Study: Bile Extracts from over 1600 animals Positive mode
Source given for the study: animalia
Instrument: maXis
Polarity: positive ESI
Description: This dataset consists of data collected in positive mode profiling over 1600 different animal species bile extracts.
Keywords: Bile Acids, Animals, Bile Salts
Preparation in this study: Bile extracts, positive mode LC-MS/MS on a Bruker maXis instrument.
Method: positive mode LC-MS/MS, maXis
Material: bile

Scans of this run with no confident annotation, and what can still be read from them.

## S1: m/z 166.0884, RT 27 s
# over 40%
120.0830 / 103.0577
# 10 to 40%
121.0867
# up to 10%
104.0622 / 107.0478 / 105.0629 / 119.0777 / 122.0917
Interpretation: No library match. Candidate ion formulas, none certain: C6H16NO2S+ 0.49. Mass differences fit CH2O2 to 120.0830.

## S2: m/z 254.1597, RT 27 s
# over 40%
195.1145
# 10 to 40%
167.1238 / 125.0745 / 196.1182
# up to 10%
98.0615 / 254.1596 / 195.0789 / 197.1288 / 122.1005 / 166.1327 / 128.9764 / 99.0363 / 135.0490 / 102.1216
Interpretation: Best ion formula, uncertain: C11H20N5O2+. A better scan would help confirm this.

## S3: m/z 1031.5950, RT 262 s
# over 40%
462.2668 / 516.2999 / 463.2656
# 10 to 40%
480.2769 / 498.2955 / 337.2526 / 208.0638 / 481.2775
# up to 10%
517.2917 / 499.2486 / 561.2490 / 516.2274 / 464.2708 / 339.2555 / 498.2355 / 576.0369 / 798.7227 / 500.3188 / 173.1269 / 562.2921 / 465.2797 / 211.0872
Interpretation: Ion formula C52H91N2O14S2+; adduct and structure open. A better scan would help confirm this.
Fragment ions: 211.0872 C13H11N2O+ | 208.0638 C7H14NO4S+ | 173.1269 C8H17N2O2+

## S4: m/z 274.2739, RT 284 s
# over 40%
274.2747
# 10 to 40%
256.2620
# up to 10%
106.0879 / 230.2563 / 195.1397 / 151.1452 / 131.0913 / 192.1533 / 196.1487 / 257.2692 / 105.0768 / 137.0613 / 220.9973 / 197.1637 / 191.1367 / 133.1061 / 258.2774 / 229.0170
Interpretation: Best ion formula, uncertain: C16H36NO2+.

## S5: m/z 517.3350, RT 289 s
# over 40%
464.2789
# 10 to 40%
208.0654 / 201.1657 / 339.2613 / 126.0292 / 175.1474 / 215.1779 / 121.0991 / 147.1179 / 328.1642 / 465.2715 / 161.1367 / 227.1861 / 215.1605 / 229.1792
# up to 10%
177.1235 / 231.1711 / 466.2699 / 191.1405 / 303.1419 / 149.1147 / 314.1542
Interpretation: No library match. No formula scored well.

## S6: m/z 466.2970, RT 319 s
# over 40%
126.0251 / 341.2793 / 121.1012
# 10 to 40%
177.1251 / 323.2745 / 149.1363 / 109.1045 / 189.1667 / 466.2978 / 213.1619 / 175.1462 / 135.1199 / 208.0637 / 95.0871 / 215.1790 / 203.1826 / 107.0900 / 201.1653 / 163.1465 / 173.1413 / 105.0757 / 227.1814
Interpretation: Ion formula C26H44NO4S+; adduct and structure open. Class: Steroids and steroid derivatives.
Fragment ions: 466.2978 precursor | 227.1814 C14H27S+ | 215.1790 C16H23+ | 213.1619 C16H21+ | 208.0637 C7H14NO4S+ | 203.1826 C12H27S+ | 189.1667 C11H25S+ | 175.1462 C13H19+ | 163.1465 C12H19+ | 121.1012 C9H13+

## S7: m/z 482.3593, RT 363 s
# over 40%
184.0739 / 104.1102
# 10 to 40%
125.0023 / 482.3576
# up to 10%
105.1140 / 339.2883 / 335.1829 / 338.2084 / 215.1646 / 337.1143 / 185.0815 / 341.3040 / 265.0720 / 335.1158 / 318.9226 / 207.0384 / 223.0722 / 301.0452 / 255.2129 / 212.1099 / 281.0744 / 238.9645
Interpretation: Tentatively CCCCCCCCOCC(COCCCCCCCC)OP(=O)([O-])OCC[N+](C)(C)C or a related isomer (C24H52NO6P, [M+H]+). Class: Glycerophospholipids.
Fragment ions: 482.3576 precursor | 341.3040 C21H41O3+ | 339.2883 C21H39O3+ | 338.2084 C15H33NO5P+ | 223.0722 C8H16O5P+ | 215.1646 C12H23O3+

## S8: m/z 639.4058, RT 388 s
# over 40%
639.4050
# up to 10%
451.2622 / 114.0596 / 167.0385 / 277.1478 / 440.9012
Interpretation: Best ion formula, uncertain: C33H60NaO10+. A better scan would help confirm this.
